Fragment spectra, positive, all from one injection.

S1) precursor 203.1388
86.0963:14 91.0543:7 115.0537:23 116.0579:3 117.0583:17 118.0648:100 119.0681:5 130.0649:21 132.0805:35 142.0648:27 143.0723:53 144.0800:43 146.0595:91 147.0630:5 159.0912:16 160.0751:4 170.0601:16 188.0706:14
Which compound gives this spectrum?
[M+H]+ of C9H18N2O3; a weak lead is Ala-Leu, CC(C)CC(NC(=O)C(C)N)C(=O)O or something close to it. Some main peaks are unassigned, so the spectrum may be mixed. RT 0.9 min.

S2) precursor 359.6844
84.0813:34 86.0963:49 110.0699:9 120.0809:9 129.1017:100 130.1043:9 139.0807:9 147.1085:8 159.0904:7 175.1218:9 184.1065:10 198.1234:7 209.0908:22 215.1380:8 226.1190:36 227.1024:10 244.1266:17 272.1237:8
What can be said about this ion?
Fragments with one fitting formula: 159.0904 C10H11N2+, 120.0809 C8H10N+, 86.0963 C5H12N+, 84.0813 C5H10N+. Possible markers: 86.0963 (leucine or isoleucine immonium), 84.0813 (lysine or pipecolate immonium). Formula: undetermined. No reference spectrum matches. RT 0.5 min.

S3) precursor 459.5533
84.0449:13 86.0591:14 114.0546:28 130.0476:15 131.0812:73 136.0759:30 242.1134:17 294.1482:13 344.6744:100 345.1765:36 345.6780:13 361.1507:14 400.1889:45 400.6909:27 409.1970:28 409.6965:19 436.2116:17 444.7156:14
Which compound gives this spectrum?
Fragments with one fitting formula: 136.0759 C8H10NO+, 131.0812 C5H11N2O2+, 114.0546 C5H8NO2+, 86.0591 C4H8NO+, 84.0449 C4H6NO+. Possible markers: 136.0759 (tyrosine immonium). Formula: undetermined. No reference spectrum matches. RT 1.4 min.

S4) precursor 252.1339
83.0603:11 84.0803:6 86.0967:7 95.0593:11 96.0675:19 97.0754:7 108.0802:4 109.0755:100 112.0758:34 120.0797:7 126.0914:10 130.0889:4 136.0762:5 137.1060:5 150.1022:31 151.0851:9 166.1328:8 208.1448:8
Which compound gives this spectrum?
Ranked ion formulas (unconfirmed): C12H18N3O3+, score 0.75. The first would be C12H17N3O3 as [M+H]+. If C12H18N3O3+: assigned ions: 208.1448 C11H18N3O+, 166.1328 C9H16N3+, 150.1022 C8H12N3+, 137.1060 C8H13N2+, 136.0762 C8H10NO+, 126.0914 C7H12NO+, 120.0797 C8H10N+, 112.0758 C6H10NO+, 109.0755 C6H9N2+, 108.0802 C7H10N+, 97.0754 C5H9N2+, 95.0593 C5H7N2+, 86.0967 C5H12N+, 84.0803 C5H10N+, 83.0603 C4H7N2+. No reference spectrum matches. RT 0.6 min.

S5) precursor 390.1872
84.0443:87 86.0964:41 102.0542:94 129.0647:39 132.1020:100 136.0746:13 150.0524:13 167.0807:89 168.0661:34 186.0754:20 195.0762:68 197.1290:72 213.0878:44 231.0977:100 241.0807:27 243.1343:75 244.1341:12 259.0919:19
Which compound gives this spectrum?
[M+H]+ of C16H27N3O8; a weak lead is Glu-Glu-Ile, CCC(C)C(NC(=O)C(CCC(=O)O)NC(=O)C(N)CCC(=O)O)C(=O)O or something close to it. RT 1.2 min.
Candidates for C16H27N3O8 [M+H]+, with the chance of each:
Glu-Glu-Leu, CC(C)CC(NC(=O)C(CCC(=O)O)NC(=O)C(N)CCC(=O)O)C(=O)O (0.30)
Glu-Glu-Ile, CCC(C)C(NC(=O)C(CCC(=O)O)NC(=O)C(N)CCC(=O)O)C(=O)O (0.08)
other (0.62)
Fragment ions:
84.0443 = C4H6NO+
86.0964 = C5H12N+
102.0542 = C4H8NO2+
129.0647 = C5H9N2O2+
132.1020 = C6H14NO2+
136.0746 = C8H10NO+
167.0807 = C8H11N2O2+
168.0661 = C8H10NO3+
186.0754 = C8H12NO4+
195.0762 = C9H11N2O3+
197.1290 = C10H17N2O2+
231.0977 = C9H15N2O5+
241.0807 = C10H13N2O5+
243.1343 = C11H19N2O4+
259.0919 = C10H15N2O6+

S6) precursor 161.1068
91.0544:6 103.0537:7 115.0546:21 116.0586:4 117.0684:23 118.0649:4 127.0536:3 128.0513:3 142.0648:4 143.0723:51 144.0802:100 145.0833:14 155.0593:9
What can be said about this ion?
Likely Tryptamine, NCCc1c[nH]c2ccccc12 (C10H12N2, [M+H]+). Class: Indoles and derivatives. RT 1.2 min.
Candidates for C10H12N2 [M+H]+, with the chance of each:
Tryptamine, NCCc1c[nH]c2ccccc12 (0.83)
other (0.17)
Fragment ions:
91.0544 = C7H7+ (C3H6N2 lost)
103.0537 = C8H7+ (C2H6N2 lost)
115.0546 = C9H7+ (CH6N2 lost)
143.0723 = C10H9N+•
144.0802 = C10H10N+ (NH3 lost)

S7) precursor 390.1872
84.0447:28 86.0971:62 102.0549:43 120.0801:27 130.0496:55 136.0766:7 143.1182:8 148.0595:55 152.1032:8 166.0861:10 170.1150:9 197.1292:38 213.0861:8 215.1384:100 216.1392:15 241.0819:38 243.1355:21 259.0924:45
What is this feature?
[M+H]+ of C16H27N3O8; a weak lead is Glu-Leu-Glu, CC(C)CC(NC(=O)C(N)CCC(=O)O)C(=O)NC(CCC(=O)O)C(=O)O or something close to it. Class: Polypeptides. RT 0.5 min.
Fragment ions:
84.0447 = C4H6NO+
86.0971 = C5H12N+
102.0549 = C4H8NO2+
120.0801 = C8H10N+
130.0496 = C5H8NO3+
143.1182 = C7H15N2O+
148.0595 = C5H10NO4+
152.1032 = C4H14N3O3+
166.0861 = C9H12NO2+
213.0861 = C9H13N2O4+
215.1384 = C10H19N2O3+
241.0819 = C10H13N2O5+
243.1355 = C14H17N3O+•
259.0924 = C10H15N2O6+

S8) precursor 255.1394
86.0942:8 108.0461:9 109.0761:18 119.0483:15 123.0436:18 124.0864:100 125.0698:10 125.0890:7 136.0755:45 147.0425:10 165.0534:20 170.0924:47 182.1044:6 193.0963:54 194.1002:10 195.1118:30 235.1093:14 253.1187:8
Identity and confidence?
Fragments with one fitting formula: 124.0864 C6H10N3+. Formula: undetermined. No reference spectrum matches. RT 0.4 min.

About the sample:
Source given for the study: food metagenome
Instrument: maXis
Material: turkey
Extract: ethanol
Method: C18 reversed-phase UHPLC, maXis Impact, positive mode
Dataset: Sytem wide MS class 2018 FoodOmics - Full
